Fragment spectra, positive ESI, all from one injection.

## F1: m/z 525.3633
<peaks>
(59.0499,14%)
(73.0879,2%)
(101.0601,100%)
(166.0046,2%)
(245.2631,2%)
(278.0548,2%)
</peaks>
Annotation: Ion formula probably C26H53O10+. Confidence 0.71. Retention time: 0.3 min.
Candidates for C26H52O10 [M+H]+, with the chance of each: CC(=O)OCCCOCCCOCCCOCCCOCCCOCCCOCCCOCCCO 0.20 | CCCCCCCOCCOCCOCCOCCOCCOCCOCCOCCC(=O)OCC 0.03 | other 0.77
Fragment ions: 101.0601 C5H9O2+ | 59.0499 C3H7O+

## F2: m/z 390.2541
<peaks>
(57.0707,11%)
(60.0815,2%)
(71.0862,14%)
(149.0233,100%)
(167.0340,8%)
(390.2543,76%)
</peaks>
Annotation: By mass alone: 149.0233 C8H5O3+, 71.0862 C5H11+. Retention time: 0.5 min.

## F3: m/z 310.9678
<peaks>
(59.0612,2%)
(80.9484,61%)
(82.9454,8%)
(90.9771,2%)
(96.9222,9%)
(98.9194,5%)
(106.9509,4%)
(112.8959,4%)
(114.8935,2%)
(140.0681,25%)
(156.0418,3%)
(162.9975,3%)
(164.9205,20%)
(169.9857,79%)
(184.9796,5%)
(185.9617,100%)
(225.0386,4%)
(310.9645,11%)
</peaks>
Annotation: Likely inorganic or metal-containing ion. Confidence 0.80. Retention time: 0.6 min.

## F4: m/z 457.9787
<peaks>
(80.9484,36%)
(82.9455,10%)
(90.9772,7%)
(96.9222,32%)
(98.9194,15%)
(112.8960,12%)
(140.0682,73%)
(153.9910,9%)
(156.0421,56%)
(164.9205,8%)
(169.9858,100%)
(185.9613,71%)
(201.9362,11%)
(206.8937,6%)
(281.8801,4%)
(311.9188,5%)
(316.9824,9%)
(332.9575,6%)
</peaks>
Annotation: Likely inorganic or metal-containing ion. Confidence 0.80. Retention time: 0.6 min.

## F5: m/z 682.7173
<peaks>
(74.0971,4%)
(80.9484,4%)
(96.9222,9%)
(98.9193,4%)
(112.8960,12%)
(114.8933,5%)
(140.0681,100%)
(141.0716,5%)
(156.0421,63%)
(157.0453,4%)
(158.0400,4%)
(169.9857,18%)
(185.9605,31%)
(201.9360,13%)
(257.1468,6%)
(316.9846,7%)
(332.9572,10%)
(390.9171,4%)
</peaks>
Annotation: Likely inorganic or metal-containing ion. Confidence 0.65. Retention time: 0.6 min.

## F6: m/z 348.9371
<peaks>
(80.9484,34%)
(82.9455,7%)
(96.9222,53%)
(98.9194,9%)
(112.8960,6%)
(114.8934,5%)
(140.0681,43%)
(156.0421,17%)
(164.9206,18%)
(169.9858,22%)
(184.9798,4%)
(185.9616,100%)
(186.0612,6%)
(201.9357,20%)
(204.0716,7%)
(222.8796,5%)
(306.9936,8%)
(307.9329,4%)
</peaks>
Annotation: Likely inorganic or metal-containing ion. Confidence 0.80. Retention time: 0.7 min.

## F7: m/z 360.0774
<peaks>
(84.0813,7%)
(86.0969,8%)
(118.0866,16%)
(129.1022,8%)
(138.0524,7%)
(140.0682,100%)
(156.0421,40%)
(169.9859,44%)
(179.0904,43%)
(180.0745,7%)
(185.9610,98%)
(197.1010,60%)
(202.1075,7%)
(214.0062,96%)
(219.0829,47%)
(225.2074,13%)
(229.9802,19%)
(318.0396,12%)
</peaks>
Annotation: By mass alone: 129.1022 C6H13N2O+, 118.0866 C5H12NO2+, 86.0969 C5H12N+, 84.0813 C5H10N+. Retention time: 0.8 min.

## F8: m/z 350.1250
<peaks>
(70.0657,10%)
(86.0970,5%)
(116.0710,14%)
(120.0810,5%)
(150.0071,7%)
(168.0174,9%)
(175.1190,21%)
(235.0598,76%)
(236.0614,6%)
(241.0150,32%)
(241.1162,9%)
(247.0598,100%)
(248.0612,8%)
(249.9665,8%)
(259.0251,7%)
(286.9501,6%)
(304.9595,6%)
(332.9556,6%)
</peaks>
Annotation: By mass alone: 120.0810 C8H10N+, 116.0710 C5H10NO2+, 86.0970 C5H12N+, 70.0657 C4H8N+. Retention time: 0.9 min.

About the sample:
Source: Bathymodiolus gladius
Mass spectrometer: Q Exactive
Study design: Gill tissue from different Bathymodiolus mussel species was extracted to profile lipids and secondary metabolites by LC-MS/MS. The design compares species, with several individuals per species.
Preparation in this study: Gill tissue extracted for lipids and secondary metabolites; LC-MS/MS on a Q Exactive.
Material: gill tissue
Study: Bathymodiolus comp
Tags: metabolomics
